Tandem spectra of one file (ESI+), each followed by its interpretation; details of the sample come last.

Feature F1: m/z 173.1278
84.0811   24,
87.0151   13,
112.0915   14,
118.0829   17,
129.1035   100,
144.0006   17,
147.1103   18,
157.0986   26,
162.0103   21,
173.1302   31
Best ion formula, uncertain: C8H17N2O2+. Observed at 37 s.
Fragment ions: 84.0811 C5H10N+ loss of C3H7NO2; 129.1035 C6H13N2O+ loss of C2H4O; 157.0986 C7H13N2O2+ loss of CH4; 173.1302 precursor

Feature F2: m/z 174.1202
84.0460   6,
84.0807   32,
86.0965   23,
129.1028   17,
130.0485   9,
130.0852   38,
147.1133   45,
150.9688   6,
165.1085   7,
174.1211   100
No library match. No confident formula. Observed at 44 s.

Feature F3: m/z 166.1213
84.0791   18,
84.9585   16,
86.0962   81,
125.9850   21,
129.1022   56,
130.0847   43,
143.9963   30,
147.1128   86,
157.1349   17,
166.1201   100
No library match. No confident formula. By mass alone: 86.0962 C5H12N+, 84.0791 C5H10N+. Possible markers: 86.0962 (leucine or isoleucine immonium), 84.0791 (lysine or pipecolate immonium). Observed at 44 s.

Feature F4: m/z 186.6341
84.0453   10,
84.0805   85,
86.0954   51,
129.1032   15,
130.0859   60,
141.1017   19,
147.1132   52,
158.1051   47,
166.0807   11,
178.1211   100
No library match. No confident formula. Observed at 46 s.

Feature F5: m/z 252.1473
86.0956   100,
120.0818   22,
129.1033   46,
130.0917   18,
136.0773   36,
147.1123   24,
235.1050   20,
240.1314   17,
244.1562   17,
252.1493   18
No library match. No confident formula. By mass alone: 86.0956 C5H12N+. Possible markers: 86.0956 (leucine or isoleucine immonium). Observed at 51 s.

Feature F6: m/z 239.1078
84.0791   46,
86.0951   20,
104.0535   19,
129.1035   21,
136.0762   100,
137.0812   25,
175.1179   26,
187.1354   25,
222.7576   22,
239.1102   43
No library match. No confident formula. By mass alone: 129.1035 C6H13N2O+, 86.0951 C5H12N+, 84.0791 C5H10N+. Possible markers: 86.0951 (leucine or isoleucine immonium), 84.0791 (lysine or pipecolate immonium). Observed at 56 s.

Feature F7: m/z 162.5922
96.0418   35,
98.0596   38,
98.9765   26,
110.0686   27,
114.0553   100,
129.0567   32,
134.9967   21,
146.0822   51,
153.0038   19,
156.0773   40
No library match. No confident formula. Observed at 59 s.

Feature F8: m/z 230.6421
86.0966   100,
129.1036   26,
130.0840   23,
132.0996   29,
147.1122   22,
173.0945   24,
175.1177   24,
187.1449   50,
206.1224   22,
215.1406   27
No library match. No confident formula. Observed at 94 s.

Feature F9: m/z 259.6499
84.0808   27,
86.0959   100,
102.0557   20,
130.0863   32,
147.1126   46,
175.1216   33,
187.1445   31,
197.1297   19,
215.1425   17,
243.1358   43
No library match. No confident formula. Observed at 95 s.

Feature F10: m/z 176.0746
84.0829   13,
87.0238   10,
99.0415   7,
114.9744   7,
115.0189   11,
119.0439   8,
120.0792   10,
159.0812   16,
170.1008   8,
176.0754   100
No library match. No confident formula. Observed at 102 s.

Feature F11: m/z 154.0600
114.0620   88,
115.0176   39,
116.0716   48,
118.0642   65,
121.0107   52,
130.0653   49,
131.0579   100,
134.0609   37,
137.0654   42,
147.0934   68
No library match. No confident formula. Observed at 125 s.

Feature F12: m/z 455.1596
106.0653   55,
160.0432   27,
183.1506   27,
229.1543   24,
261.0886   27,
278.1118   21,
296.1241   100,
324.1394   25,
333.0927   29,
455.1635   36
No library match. No confident formula. By mass alone: 106.0653 C7H8N+. Observed at 130 s.

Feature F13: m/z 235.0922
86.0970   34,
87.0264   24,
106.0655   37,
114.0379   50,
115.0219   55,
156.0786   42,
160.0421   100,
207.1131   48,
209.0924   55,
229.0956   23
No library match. No confident formula. By mass alone: 106.0655 C7H8N+. Observed at 138 s.

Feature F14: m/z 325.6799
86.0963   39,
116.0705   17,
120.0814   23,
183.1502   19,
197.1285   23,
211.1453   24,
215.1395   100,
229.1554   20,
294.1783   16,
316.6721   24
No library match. No confident formula. By mass alone: 120.0814 C8H10N+, 116.0705 C5H10NO2+, 86.0963 C5H12N+. Possible markers: 120.0814 (phenylalanine immonium), 86.0963 (leucine or isoleucine immonium). Observed at 142 s.

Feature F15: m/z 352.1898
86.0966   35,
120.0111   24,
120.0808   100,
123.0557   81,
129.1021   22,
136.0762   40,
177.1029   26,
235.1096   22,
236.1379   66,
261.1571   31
Best ion formula, uncertain: C17H26N3O5+. Observed at 145 s.
Fragment ions: 86.0966 C5H12N+; 120.0808 C8H10N+; 123.0557 C6H7N2O+; 129.1021 C6H13N2O+; 136.0762 C8H10NO+; 177.1029 C10H13N2O+; 236.1379 C12H18N3O2+

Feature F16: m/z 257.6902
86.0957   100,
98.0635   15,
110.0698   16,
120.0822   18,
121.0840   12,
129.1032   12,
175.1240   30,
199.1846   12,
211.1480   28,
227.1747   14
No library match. No confident formula. Observed at 149 s.

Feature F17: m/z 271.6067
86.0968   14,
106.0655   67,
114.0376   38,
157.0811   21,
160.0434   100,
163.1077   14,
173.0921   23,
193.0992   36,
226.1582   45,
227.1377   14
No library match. No confident formula. Observed at 179 s.

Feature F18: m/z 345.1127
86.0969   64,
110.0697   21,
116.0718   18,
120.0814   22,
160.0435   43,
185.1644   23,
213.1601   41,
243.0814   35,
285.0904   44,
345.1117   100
Best ion formula, uncertain: C14H21N2O6S+. Observed at 181 s.
Fragment ions: 86.0969 C5H12N+; 116.0718 C5H10NO2+; 120.0814 C8H10N+; 160.0435 C6H10NO2S+; 213.1601 C11H21N2O2+; 243.0814 C10H15N2O3S+; 285.0904 C12H17N2O4S+ loss of C2H4O2; 345.1117 precursor

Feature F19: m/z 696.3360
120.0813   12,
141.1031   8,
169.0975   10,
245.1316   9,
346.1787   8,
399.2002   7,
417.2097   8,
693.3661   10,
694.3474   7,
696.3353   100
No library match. No confident formula. By mass alone: 120.0813 C8H10N+. Possible markers: 120.0813 (phenylalanine immonium). Observed at 191 s.

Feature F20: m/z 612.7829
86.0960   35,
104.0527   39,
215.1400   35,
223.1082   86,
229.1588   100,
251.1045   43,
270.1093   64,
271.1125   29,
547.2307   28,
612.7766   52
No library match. No confident formula. By mass alone: 86.0960 C5H12N+. Possible markers: 86.0960 (leucine or isoleucine immonium). Observed at 196 s.

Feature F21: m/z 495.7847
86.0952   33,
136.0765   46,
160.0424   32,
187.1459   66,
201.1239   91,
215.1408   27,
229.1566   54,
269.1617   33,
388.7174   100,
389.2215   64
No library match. No confident formula. By mass alone: 86.0952 C5H12N+. Possible markers: 86.0952 (leucine or isoleucine immonium). Observed at 204 s.

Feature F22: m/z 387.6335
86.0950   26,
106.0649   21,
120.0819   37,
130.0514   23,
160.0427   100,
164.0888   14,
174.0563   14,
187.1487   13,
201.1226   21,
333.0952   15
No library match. No confident formula. By mass alone: 86.0950 C5H12N+. Possible markers: 86.0950 (leucine or isoleucine immonium). Observed at 216 s.

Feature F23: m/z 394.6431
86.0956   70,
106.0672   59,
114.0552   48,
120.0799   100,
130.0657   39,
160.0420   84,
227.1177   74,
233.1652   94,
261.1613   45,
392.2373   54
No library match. No confident formula. By mass alone: 130.0657 C9H8N+, 114.0552 C5H8NO2+, 86.0956 C5H12N+. Possible markers: 130.0657 (indole methylene), 86.0956 (leucine or isoleucine immonium). Observed at 218 s.

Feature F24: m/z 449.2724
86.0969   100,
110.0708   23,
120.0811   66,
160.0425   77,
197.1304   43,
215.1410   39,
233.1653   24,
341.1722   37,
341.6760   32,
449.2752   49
Best ion formula, uncertain: C23H37N4O5+. This scan alone may not settle the call. Observed at 220 s.
Fragment ions: 86.0969 C5H12N+; 110.0708 C5H8N3+; 120.0811 C8H10N+; 197.1304 C15H17+; 233.1653 C14H21N2O+; 341.1722 C21H25O4+; 449.2752 precursor

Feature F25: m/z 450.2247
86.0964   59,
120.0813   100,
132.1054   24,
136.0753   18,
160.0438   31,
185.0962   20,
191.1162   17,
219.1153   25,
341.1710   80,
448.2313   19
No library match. No confident formula. By mass alone: 120.0813 C8H10N+, 86.0964 C5H12N+. Possible markers: 120.0813 (phenylalanine immonium), 86.0964 (leucine or isoleucine immonium). Observed at 221 s.

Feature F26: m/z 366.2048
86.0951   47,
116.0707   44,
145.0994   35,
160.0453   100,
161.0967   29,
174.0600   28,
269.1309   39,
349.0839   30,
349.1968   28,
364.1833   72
Best ion formula, uncertain: C18H28N3O5+. The call may need more than this one scan. Observed at 221 s.
Fragment ions: 86.0951 C5H12N+; 116.0707 C5H10NO2+; 145.0994 C11H13+; 161.0967 C11H13O+; 269.1309 C16H17N2O2+ loss of C2H11NO3
Ranked candidates for C18H27N3O5 [M+H]+: Leu-Ser-Phe, CC(C)CC(N)C(=O)NC(CO)C(=O)NC(Cc1ccccc1)C(=O)O 20%; Ile-Ser-Phe, CCC(C)C(N)C(=O)NC(CO)C(=O)NC(Cc1ccccc1)C(=O)O 6%; none of these 74%

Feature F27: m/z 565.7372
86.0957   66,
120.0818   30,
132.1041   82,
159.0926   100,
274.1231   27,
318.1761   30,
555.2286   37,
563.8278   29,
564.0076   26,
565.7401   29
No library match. No confident formula. By mass alone: 86.0957 C5H12N+. Possible markers: 86.0957 (leucine or isoleucine immonium). Observed at 223 s.

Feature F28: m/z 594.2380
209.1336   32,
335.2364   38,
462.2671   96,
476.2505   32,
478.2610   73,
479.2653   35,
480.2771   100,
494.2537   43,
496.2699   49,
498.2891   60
Best ion formula, uncertain: C26H44NO10S2+. This scan alone may not settle the call. Observed at 224 s.
Fragment ions: 480.2771 C22H42NO10+; 494.2537 C26H40NO6S+ loss of H4O4S; 496.2699 C26H42NO6S+ loss of H2O4S; 498.2891 C26H44NO6S+ loss of O4S
Ranked candidates for C26H43NO10S2 [M+H]+: Taurocholenate sulfate, CC(C=CC(=O)NCCS(=O)(=O)O)C1CCC2C3C(O)CC4CC(OS(=O)(=O)O)CCC4(C)C3CC(O)C12C 15%; CC(CCC(=O)NCCS(=O)(=O)O)C1CCC2C3C(O)C=C4CC(OS(=O)(=O)O)CCC4(C)C3CC(O)C12C 13%; none of these 72%

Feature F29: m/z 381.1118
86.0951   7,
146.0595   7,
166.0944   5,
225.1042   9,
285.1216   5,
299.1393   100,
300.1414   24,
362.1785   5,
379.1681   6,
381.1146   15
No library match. Tentative formulas, best first: C17H21N2O6S+ (79% of fragment height). By mass alone: 86.0951 C5H12N+. Observed at 233 s.

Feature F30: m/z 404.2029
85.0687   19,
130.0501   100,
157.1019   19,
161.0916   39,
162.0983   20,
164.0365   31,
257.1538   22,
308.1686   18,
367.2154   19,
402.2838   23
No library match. No confident formula. Observed at 259 s.

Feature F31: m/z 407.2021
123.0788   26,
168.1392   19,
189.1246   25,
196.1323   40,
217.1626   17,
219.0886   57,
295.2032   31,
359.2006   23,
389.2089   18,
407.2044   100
Likely formula C18H34N2O4S2 ([M+H]+, ion C18H35N2O4S2+). Likely class: Carboxylic acids and derivatives. This scan alone may not settle the call. Observed at 267 s.
Fragment ions: 123.0788 C8H11O+; 168.1392 C10H18NO+; 189.1246 C8H17N2O3+; 196.1323 C11H18NO2+; 217.1626 C12H25OS+; 359.2006 C17H31N2O4S+ loss of CH4S; 407.2044 precursor

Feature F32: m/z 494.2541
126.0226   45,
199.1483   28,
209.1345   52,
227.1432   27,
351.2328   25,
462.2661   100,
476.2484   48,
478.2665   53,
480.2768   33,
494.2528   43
Ion formula C26H40NO6S+; adduct and structure open. Likely class: Steroids and steroid derivatives. Observed at 272 s.
Fragment ions: 126.0226 C2H8NO3S+; 199.1483 C15H19+; 227.1432 C16H19O+; 476.2484 C26H38NO5S+ loss of H2O; 494.2528 precursor

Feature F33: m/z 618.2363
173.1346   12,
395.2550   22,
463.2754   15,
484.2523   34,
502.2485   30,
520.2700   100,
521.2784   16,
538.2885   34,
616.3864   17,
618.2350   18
Likely formula C26H45NO10S2 ([M+Na]+, ion C26H45NNaO10S2+). Likely class: Steroids and steroid derivatives. Another ion of the same compound would help confirm this. Observed at 302 s.
Fragment ions: 173.1346 C10H21S+; 520.2700 C26H43NNaO6S+ loss of H2O4S; 521.2784 C25H45O9S+ loss of CNNaOS; 618.2350 precursor

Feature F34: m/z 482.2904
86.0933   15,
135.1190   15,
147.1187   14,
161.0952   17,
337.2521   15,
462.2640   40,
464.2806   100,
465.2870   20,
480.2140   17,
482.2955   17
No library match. No confident formula. Mass differences fit H2O to 464.2806. Observed at 307 s.

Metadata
Sample origin: Mus musculus
Mass spectrometer: maXis
Preparation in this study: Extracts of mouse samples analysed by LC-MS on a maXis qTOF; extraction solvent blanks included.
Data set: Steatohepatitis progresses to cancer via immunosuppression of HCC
